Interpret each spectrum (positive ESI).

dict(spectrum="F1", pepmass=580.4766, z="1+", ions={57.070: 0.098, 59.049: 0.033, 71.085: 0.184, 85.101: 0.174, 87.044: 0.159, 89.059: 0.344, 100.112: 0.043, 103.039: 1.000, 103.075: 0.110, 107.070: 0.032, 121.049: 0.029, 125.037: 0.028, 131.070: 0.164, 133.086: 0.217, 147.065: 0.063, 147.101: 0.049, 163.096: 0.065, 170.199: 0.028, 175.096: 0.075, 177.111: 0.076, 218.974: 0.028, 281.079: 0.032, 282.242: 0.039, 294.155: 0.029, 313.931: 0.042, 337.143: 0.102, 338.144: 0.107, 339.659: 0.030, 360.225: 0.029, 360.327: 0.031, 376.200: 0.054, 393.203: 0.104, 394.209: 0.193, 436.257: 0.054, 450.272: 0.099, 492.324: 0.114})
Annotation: Ranked ion formulas (unconfirmed): C31H66NO8+ (score 0.69, explains 70%). Top candidate: [M+NH4]+ of C31H62O8. Assuming C31H66NO8+: main product ions: 175.096 C8H15O4+, 163.096 C7H15O4+, 147.101 C7H15O3+, 147.065 C6H11O4+, 131.070 C6H11O3+, 103.075 C5H11O2+, 103.039 C4H7O3+, 87.044 C4H7O2+, 85.101 C6H13+, 71.085 C5H11+, 57.070 C4H9+. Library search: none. RT = 22.2 min

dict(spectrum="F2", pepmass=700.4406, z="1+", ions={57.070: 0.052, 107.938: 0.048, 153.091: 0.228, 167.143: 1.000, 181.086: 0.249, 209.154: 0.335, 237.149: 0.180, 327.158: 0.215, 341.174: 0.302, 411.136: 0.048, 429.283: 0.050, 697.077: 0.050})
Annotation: Ranked ion formulas (unconfirmed): C40H62NO9+ (score 0.81, explains 87%). Top candidate: [M+H]+ of C40H61NO9. Assuming C40H62NO9+: assigned ions: 429.283 C23H41O7+, 341.174 C21H25O4+, 327.158 C20H23O4+, 237.149 C14H21O3+, 209.154 C13H21O2+, 181.086 C10H13O3+, 167.143 C11H19O+, 153.091 C9H13O2+, 57.070 C4H9+. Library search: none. RT = 21.8 min

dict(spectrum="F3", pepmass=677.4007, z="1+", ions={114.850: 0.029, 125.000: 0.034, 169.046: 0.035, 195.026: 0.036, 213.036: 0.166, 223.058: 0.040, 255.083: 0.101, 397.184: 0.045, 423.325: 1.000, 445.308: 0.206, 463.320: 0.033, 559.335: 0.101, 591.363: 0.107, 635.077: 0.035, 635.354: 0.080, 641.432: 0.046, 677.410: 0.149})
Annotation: Ranked ion formulas (unconfirmed): C39H58NaO8+ (score 0.27, explains 82%). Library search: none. RT = 21.3 min

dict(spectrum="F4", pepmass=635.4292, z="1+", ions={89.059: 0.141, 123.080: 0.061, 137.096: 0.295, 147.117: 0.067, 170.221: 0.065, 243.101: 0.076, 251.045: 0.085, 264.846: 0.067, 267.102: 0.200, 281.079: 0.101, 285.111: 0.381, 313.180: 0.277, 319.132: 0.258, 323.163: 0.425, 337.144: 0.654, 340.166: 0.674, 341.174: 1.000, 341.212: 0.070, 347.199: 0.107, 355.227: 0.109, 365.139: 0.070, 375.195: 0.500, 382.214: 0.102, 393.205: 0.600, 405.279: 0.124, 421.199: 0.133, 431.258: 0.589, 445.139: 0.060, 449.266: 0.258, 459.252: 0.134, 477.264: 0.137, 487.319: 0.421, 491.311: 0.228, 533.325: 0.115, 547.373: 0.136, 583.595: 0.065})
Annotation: Fragments with one fitting formula: 137.096 C9H13O+, 123.080 C8H11O+. No confident formula. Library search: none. RT = 22.2 min

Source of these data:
Source given for the study: environmental samples
Acquired on: Q Exactive
Preparation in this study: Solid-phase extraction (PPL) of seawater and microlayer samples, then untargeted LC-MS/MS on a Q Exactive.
Material: sea surface microlayer
Extract: solid-phase extraction (PPL)
Setting: seaspray mesocosm
Project: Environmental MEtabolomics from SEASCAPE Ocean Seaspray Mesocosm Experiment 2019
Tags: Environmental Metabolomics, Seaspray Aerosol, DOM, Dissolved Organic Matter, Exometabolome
